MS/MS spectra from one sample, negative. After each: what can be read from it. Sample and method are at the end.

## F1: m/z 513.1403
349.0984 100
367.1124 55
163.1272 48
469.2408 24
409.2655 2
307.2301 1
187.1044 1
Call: Ranked ion formulas (unconfirmed): C30H26ClN2O2S- (77% of fragment height). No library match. RT = 3602 s Energy setting: 35.

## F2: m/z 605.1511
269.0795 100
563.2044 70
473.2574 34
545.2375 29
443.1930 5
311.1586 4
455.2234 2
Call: The ion is C28H29O15-. This scan alone may not settle the call. Some main peaks are unassigned, so the spectrum may be mixed. RT = 3603 s Energy setting: 35.

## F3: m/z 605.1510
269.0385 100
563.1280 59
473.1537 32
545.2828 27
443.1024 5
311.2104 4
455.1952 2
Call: The ion is C28H29O15-. This scan alone may not settle the call. Some main peaks are unassigned, so the spectrum may be mixed. RT = 3605 s Energy setting: 35.

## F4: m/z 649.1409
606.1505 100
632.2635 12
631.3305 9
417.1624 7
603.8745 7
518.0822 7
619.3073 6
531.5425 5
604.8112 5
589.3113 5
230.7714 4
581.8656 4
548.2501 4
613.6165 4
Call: Best ion formula, uncertain: C29H29O17-. Some main peaks are unassigned, so the spectrum may be mixed. RT = 3606 s Energy setting: 35.

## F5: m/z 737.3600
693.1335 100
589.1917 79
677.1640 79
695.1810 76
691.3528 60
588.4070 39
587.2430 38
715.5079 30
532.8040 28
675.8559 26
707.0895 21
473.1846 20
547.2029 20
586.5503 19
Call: Neutral losses: CH2O2 to 691.3528. Fragments: 691.3528 C33H55O15-, 547.2029 C24H35O14-. Best ion formula, uncertain: C34H57O17-. Some main peaks are unassigned, so the spectrum may be mixed. RT = 3608 s Energy setting: 35.

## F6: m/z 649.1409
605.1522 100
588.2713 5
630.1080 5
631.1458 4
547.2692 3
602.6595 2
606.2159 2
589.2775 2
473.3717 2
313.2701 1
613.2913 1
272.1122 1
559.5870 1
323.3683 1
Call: Neutral losses: CO2 to 605.1522. Ranked ion formulas (unconfirmed): C29H29O17- (36% of fragment height). The first would be C29H30O17 as [M-H]-. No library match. RT = 3613 s Energy setting: 35.

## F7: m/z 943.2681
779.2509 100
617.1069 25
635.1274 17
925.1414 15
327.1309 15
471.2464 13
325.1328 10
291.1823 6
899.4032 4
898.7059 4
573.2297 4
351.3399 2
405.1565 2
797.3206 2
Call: Best ion formula, uncertain: C48H47O20-. This scan alone may not settle the call. RT = 3623 s Energy setting: 35.

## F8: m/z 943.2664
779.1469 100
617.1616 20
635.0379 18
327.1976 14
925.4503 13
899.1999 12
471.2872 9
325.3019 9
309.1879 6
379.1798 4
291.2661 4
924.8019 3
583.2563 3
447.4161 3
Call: Best ion formula, uncertain: C48H47O20-. This scan alone may not settle the call. RT = 3625 s Energy setting: 35.

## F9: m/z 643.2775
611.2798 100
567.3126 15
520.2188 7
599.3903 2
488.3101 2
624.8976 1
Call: Best ion formula, uncertain: C35H39N4O8-. This scan alone may not settle the call. Some main peaks are unassigned, so the spectrum may be mixed. RT = 3632 s Energy setting: 35.

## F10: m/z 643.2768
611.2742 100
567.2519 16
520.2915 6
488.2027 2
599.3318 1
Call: Best ion formula, uncertain: C35H39N4O8-. This scan alone may not settle the call. Some main peaks are unassigned, so the spectrum may be mixed. RT = 3635 s Energy setting: 35.

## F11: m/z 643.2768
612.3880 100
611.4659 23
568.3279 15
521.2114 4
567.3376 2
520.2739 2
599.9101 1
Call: Best ion formula, uncertain: C35H39N4O8-. This scan alone may not settle the call. Some main peaks are unassigned, so the spectrum may be mixed. RT = 3636 s Energy setting: 35.

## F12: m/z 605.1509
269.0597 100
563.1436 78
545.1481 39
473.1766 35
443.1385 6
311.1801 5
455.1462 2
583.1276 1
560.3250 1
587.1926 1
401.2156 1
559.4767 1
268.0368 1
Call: Best ion formula, uncertain: C28H29O15-. This scan alone may not settle the call. RT = 3639 s Energy setting: 35.

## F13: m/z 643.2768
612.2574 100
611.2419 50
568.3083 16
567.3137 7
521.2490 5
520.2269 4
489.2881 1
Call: Best ion formula, uncertain: C35H39N4O8-. RT = 3641 s Energy setting: 35.
Ranked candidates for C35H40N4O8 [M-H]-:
- 0.16 C=CC1=C(C)C(Cc2[nH]c(C3c4[nH]c(Cc5[nH]c(C=O)c(C)c5CCO)c(C)c4C(=O)C3C(=O)OC)c(CCC(=O)O)c2C)NC1=O
- 0.04 C=CC1=C(C)C(CC2=NC(=C3c4[nH]c(Cc5[nH]c(C=O)c(C)c5CCO)c(C)c4C(=O)C3C(=O)OC)C(CCC(=O)O)C2C)NC1=O
- 0.80 none of these

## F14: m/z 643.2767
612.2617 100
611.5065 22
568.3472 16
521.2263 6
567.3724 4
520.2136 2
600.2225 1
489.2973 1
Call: Best ion formula, uncertain: C35H39N4O8-. This scan alone may not settle the call. RT = 3644 s Energy setting: 35.
Ranked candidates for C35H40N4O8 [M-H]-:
- 0.19 C=CC1=C(C)C(Cc2[nH]c(C3c4[nH]c(Cc5[nH]c(C=O)c(C)c5CCO)c(C)c4C(=O)C3C(=O)OC)c(CCC(=O)O)c2C)NC1=O
- 0.05 C=CC1=C(C)C(CC2=NC(=C3c4[nH]c(Cc5[nH]c(C=O)c(C)c5CCO)c(C)c4C(=O)C3C(=O)OC)C(CCC(=O)O)C2C)NC1=O
- 0.76 none of these

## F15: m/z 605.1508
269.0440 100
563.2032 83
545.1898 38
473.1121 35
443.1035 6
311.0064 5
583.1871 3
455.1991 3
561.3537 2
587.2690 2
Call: Best ion formula, uncertain: C28H29O15-. RT = 3645 s Energy setting: 35.

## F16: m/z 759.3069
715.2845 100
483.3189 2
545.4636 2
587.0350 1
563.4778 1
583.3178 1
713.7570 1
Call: Ranked ion formulas (unconfirmed): C35H51O18- (67% of fragment height). The first would be C35H52O18 as [M-H]-. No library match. RT = 3650 s Energy setting: 35.

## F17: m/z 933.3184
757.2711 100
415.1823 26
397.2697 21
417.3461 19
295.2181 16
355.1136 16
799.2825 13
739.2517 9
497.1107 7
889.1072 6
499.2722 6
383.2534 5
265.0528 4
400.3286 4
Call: Peaks explained: 757.2711 C38H45O16-, 415.1823 C16H31O12-. Best ion formula, uncertain: C48H53O19-. RT = 3653 s Energy setting: 35.
Ranked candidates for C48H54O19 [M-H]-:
- 0.09 COc1cc(C=CC(=O)OCC2OC(Oc3c(OC)cc(CC4COC(c5cc(OC)c(O)c(OC)c5)C4CO)cc3OC)C(O)C(O)C2OC(=O)C=Cc2ccc(O)c(OC)c2)ccc1O
- 0.07 COc1cc(C=CC(=O)OCC2OC(Oc3c(OC)cc4c(c3OC)C(c3cc(OC)c(O)c(OC)c3)C(CO)C(CO)C4)C(O)C(O)C2OC(=O)C=Cc2ccc(O)c(OC)c2)ccc1O
- 0.84 none of these

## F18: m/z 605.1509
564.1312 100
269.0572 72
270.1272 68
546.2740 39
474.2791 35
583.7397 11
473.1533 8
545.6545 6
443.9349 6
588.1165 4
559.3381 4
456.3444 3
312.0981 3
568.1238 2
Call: Best ion formula, uncertain: C28H29O15-. Some main peaks are unassigned, so the spectrum may be mixed. RT = 3667 s Energy setting: 35.

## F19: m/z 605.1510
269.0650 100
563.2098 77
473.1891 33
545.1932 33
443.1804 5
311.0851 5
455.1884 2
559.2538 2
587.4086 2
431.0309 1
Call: The ion is C28H29O15-. This scan alone may not settle the call. Some main peaks are unassigned, so the spectrum may be mixed. RT = 3675 s Energy setting: 35.

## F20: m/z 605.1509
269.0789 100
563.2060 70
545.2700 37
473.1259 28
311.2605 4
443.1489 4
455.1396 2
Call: Best ion formula, uncertain: C28H29O15-. Some main peaks are unassigned, so the spectrum may be mixed. RT = 3680 s Energy setting: 35.

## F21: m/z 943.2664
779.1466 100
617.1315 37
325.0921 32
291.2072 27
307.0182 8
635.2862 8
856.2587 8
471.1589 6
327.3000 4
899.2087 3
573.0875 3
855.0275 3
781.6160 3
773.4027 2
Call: Main product ions: 779.1466 C37H31O19-, 617.1315 C32H25O13-, 325.0921 C15H17O8-. Best ion formula, uncertain: C48H47O20-. RT = 3681 s Energy setting: 35.

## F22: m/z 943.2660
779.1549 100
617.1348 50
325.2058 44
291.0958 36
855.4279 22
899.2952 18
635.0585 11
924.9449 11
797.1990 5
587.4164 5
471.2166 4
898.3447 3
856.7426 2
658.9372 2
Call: Best ion formula, uncertain: C48H47O20-. This scan alone may not settle the call. RT = 3684 s Energy setting: 35.

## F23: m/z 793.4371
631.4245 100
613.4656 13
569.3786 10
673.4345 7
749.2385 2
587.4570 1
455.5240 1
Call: Best ion formula, uncertain: C42H65O14-. This scan alone may not settle the call. RT = 3700 s Energy setting: 35.

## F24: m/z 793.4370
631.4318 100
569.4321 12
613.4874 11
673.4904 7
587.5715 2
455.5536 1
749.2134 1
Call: The ion is C42H65O14-. This scan alone may not settle the call. RT = 3703 s Energy setting: 35.

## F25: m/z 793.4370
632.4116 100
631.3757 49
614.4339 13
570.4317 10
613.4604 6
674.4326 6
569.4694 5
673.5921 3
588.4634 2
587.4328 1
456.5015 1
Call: Tentatively Wedelin, CC1(C)CCC2(C(=O)OC3OC(CO)C(O)C(O)C3O)CCC3(C)C(=CCC4C5(C)CCC(OC6OC(C(=O)O)C(O)C(O)C6O)C(C)(C)C5CCC43C)C2C1 or a related isomer (C42H66O14, [M-H]-). Class: Prenol lipids. This scan alone may not settle the call. RT = 3704 s Energy setting: 35.
Ranked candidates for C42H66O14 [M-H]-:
- 0.14 Wedelin, CC1(C)CCC2(C(=O)OC3OC(CO)C(O)C(O)C3O)CCC3(C)C(=CCC4C5(C)CCC(OC6OC(C(=O)O)C(O)C(O)C6O)C(C)(C)C5CCC43C)C2C1
- 0.86 none of these

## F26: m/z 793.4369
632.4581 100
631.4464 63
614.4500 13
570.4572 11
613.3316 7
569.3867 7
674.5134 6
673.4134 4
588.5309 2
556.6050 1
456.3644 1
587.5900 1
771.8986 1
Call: The ion is C42H65O14-. This scan alone may not settle the call. Some main peaks are unassigned, so the spectrum may be mixed. RT = 3706 s Energy setting: 35.

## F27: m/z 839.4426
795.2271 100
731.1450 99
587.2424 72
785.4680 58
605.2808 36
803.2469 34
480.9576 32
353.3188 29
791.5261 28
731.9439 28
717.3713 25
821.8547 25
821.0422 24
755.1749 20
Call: Best ion formula, uncertain: C43H67O16-. This scan alone may not settle the call. Some main peaks are unassigned, so the spectrum may be mixed. RT = 3706 s Energy setting: 35.

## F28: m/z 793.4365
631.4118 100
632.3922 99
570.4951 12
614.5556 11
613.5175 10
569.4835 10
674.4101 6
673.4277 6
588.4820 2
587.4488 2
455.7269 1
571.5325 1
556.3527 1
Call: The ion is C42H65O14-. This scan alone may not settle the call. RT = 3709 s Energy setting: 35.

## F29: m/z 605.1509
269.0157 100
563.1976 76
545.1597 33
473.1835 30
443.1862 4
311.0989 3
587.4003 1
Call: Best ion formula, uncertain: C28H29O15-. RT = 3712 s Energy setting: 35.

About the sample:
Listed for the study as a whole: Petroselinum crispum, blank sample
Instrument: LTQ-FT (Thermo Fisher Scientific)
Run details: tissue: shoot; treatment: greenhouse grown, 34S labeled; cultivar: Paramount
Data set: LC-MS analysis of parsley
Accession: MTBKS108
